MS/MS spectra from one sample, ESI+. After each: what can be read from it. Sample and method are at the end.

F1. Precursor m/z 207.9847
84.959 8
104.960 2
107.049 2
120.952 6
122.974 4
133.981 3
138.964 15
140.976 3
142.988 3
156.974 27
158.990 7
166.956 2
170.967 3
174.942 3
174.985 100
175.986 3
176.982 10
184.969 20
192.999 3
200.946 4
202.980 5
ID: Likely inorganic or metal-containing ion. Retention 1.3 min.

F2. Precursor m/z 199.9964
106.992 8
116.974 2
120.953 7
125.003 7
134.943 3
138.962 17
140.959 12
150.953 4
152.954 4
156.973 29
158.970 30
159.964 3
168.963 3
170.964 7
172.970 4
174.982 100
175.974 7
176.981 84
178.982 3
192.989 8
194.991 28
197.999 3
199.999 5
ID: Likely inorganic or metal-containing ion. Retention 1.4 min.

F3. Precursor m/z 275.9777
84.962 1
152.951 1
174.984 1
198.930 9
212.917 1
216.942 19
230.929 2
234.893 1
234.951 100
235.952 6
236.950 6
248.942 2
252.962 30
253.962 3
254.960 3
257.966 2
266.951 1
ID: Likely inorganic or metal-containing ion. Retention 1.3 min.

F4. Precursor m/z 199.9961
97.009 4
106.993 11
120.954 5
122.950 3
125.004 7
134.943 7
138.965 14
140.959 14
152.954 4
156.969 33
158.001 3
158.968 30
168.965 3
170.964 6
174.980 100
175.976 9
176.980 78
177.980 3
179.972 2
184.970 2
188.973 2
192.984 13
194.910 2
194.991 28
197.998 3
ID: Likely inorganic or metal-containing ion. Retention 1.3 min.

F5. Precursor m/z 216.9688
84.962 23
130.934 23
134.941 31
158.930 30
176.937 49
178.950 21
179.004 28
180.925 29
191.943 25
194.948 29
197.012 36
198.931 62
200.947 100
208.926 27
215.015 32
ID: Likely inorganic or metal-containing ion. Retention 1.4 min.

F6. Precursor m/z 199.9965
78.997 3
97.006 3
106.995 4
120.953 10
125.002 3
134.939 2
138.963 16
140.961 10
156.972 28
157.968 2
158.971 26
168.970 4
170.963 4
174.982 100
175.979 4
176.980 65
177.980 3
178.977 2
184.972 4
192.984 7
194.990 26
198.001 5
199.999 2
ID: Likely inorganic or metal-containing ion. Retention 1.2 min.

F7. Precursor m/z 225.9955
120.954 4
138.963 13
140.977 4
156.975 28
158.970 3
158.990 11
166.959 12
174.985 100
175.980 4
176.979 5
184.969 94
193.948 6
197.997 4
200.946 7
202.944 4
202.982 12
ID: Likely inorganic or metal-containing ion. Retention 1.4 min.

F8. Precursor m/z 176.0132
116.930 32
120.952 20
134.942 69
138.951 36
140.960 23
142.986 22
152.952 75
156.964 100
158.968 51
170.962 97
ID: Likely inorganic or metal-containing ion. Retention 1.2 min.

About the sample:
Species: Mus musculus
Acquired on: impact
Preparation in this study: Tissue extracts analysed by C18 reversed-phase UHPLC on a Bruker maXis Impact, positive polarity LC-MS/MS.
Sample metadata: material: uterus; treatment: GBS colonization; method: C18 RP-UHPLC positive maXis Impact
Repository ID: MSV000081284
